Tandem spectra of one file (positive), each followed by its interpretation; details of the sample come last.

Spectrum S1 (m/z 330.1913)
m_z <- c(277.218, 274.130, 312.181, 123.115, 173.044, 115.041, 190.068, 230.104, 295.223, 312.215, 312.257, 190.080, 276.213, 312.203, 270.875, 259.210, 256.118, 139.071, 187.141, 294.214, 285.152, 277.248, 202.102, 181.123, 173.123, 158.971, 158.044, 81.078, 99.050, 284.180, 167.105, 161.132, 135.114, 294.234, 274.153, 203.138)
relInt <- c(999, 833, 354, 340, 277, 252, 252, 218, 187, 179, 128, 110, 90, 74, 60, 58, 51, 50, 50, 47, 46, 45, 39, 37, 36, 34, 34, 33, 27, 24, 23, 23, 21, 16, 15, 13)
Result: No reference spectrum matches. Formula: undetermined. Precursor loses H2O to 312.181, C4H8 to 274.130. Elutes at 17.0 min.

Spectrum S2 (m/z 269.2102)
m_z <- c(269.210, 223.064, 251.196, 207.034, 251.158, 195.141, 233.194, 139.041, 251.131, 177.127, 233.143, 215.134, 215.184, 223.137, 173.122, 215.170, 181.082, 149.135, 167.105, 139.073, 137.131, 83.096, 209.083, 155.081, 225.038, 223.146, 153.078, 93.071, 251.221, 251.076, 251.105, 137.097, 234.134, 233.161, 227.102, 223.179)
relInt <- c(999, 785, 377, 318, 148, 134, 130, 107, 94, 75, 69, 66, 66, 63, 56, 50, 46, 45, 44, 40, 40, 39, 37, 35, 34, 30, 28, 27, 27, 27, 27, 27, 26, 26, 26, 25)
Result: Tentative composition C16H29O3+. This scan alone may not settle the call. Elutes at 17.0 min.

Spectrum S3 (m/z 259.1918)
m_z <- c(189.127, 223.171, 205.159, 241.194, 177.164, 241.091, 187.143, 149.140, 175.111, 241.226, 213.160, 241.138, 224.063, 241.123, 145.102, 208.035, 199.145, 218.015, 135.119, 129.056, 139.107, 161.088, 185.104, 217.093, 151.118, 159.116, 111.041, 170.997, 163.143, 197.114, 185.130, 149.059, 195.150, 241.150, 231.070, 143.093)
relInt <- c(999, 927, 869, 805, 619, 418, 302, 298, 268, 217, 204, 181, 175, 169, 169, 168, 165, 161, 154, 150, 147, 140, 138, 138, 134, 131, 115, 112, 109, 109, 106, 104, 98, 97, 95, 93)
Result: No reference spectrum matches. Formula candidates: C14H27O4+ (44% of fragment height). Precursor loses 2 H2O to 223.171. Elutes at 17.0 min.

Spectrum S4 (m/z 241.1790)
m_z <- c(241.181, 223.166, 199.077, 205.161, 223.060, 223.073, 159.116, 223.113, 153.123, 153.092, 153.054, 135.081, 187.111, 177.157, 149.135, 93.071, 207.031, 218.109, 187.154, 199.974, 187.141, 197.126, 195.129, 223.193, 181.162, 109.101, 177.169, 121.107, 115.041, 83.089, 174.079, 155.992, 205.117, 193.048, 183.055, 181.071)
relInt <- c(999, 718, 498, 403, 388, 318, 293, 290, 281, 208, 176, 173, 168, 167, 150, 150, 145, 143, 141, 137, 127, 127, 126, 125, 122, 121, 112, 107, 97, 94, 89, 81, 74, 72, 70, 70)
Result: Tentative composition C14H25O3+. Elutes at 17.0 min.

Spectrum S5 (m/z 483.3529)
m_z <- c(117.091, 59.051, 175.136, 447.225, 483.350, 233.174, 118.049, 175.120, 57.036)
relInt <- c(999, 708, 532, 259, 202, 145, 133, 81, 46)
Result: The ion is C24H51O9+. This scan alone may not settle the call. Elutes at 17.0 min.

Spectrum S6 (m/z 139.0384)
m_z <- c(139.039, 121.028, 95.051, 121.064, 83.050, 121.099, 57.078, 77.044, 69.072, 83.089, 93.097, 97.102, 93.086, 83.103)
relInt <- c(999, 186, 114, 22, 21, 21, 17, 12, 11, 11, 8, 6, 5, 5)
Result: Ion C7H7O3+, likely [M+H]+ of C7H6O3; structure open. This scan alone may not settle the call. Confidence 0.80. Elutes at 17.0 min.
Peaks: 83.050 C5H7O+; 121.028 C7H5O2+; 139.039 precursor

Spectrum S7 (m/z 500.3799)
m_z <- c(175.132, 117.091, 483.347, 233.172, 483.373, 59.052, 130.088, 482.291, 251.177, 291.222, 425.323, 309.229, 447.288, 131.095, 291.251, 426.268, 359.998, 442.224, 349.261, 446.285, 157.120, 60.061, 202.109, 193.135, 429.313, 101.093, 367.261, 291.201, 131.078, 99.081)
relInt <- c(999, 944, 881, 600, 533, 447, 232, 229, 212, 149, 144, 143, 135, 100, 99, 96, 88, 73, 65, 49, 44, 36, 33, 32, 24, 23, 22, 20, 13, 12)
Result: The ion is C24H54NO9+. This ion alone may not settle the call. Elutes at 17.0 min.

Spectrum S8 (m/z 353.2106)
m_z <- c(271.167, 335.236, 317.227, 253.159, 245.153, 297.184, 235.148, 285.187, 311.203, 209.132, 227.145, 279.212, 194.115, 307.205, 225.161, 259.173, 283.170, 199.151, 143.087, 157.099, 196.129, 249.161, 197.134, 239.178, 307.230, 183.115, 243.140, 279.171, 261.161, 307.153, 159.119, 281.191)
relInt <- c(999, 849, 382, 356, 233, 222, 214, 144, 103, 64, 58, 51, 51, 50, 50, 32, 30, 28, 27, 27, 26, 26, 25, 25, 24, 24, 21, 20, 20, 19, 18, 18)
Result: Tentative composition C23H29O3+. Elutes at 17.0 min.

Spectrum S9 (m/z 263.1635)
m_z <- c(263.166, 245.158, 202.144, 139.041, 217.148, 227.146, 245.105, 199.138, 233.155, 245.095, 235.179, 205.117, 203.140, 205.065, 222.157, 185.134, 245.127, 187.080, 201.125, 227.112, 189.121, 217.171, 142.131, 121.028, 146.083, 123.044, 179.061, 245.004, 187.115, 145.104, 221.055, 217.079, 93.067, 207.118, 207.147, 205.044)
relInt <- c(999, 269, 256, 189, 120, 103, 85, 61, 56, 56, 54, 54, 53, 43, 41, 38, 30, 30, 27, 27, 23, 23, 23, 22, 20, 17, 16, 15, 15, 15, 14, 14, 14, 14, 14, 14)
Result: Tentative composition C16H23O3+. Elutes at 17.0 min.

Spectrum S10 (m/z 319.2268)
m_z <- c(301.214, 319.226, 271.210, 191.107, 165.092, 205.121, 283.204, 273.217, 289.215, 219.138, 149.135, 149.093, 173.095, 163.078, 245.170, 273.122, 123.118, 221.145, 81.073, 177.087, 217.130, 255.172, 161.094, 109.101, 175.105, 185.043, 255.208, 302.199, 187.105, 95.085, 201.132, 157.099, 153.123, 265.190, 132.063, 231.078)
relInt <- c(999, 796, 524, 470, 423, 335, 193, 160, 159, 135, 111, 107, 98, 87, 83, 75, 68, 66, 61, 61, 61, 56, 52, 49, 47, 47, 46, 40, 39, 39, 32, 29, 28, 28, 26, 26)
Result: Ion C20H31O3+, likely [M+H]+ of C20H30O3; structure open. Confidence 0.81. Elutes at 17.1 min.
Peaks: 109.101 C8H13+; 165.092 C10H13O2+; 173.095 C12H13O+; 191.107 C12H15O2+; 205.121 C13H17O2+; 219.138 C14H19O2+; 283.204 C20H27O+; 289.215 C19H29O2+; 301.214 C20H29O2+; 319.226 precursor

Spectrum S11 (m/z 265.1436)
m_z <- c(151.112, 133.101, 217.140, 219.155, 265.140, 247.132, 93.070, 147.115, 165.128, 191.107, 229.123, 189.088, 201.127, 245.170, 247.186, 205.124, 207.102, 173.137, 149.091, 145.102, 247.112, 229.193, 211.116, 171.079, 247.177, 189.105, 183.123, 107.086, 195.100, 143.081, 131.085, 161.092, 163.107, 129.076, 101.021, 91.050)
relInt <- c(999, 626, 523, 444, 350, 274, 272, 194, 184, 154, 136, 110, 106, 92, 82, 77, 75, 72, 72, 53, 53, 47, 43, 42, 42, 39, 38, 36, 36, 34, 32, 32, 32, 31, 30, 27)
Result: Ion C15H21O4+, likely [M+H]+ of C15H20O4; structure open. Confidence 0.72. Elutes at 17.0 min.
Peaks: 93.070 C7H9+; 133.101 C10H13+; 145.102 C11H13+; 151.112 C10H15O+; 165.128 C11H17O+; 191.107 C12H15O2+; 201.127 C14H17O+; 205.124 C13H17O2+; 207.102 C12H15O3+; 229.123 C15H17O2+; 247.132 C15H19O3+

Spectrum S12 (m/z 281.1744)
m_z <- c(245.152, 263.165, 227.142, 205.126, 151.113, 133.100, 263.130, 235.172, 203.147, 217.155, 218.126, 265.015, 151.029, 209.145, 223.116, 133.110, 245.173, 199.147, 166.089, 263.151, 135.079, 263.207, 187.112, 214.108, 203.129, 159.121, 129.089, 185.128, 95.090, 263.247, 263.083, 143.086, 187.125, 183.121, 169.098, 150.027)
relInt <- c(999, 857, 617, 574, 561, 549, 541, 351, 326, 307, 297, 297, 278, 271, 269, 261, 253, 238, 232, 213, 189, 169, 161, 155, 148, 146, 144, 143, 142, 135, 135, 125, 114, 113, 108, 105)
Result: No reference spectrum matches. Formula candidates: C16H25O4+ (26% of fragment height). If right, neutral C16H24O4, [M+H]+. Under C16H25O4+: main product ions: 263.165 C16H23O3+, 245.152 C16H21O2+, 227.142 C16H19O+, 203.129 C10H19O4+, 199.147 C15H19+, 187.112 C13H15O+, 143.086 C11H11+, 135.079 C9H11O+. Precursor loses H2O to 263.165, 3 H2O to 227.142, C6H6 to 203.129. Elutes at 17.0 min.

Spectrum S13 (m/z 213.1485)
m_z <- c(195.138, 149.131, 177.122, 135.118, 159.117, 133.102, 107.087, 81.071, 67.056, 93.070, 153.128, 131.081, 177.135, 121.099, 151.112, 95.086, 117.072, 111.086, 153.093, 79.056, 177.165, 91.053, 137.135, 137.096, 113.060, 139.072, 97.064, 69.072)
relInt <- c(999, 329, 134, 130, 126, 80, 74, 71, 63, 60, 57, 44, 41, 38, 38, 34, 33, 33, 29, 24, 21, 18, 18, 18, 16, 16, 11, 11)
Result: Ion C12H21O3+, likely [M+H]+ of C12H20O3; structure open. This scan alone may not settle the call. Confidence 0.73. Elutes at 17.1 min.
Peaks: 93.070 C7H9+; 133.102 C10H13+; 135.118 C10H15+; 153.128 C10H17O+; 159.117 C12H15+; 195.138 C12H19O2+

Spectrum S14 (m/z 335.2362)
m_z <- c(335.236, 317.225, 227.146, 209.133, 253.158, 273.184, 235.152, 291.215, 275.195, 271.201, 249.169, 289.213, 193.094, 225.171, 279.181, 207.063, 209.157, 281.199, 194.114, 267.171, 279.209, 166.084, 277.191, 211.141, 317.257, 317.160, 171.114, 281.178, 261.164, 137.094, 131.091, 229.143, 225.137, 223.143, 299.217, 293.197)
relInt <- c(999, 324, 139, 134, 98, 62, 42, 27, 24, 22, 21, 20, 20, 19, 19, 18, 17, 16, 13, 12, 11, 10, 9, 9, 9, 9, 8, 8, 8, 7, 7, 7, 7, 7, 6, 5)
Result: The ion is C24H31O+. This scan alone may not settle the call. Confidence 0.96. Elutes at 17.1 min.
Peaks: 209.133 C16H17+; 253.158 C18H21O+; 317.225 C24H29+; 335.236 precursor

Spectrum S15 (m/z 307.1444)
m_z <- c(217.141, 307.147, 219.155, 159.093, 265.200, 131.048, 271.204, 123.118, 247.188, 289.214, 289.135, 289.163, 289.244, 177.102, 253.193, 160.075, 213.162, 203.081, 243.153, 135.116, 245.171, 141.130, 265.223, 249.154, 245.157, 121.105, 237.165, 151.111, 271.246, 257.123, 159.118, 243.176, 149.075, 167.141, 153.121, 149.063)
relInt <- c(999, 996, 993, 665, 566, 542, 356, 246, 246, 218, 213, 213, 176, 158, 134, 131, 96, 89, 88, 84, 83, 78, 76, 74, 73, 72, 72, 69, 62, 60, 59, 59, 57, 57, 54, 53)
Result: Tentative composition C19H19N2O2+. Elutes at 17.0 min.

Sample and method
Mass spectrometer: TripleTOF 5600
Sample metadata: method: TripleTOF 5600+ positive, Phenyl-Hexyl nanoLC; run type: pooled QC
Dataset: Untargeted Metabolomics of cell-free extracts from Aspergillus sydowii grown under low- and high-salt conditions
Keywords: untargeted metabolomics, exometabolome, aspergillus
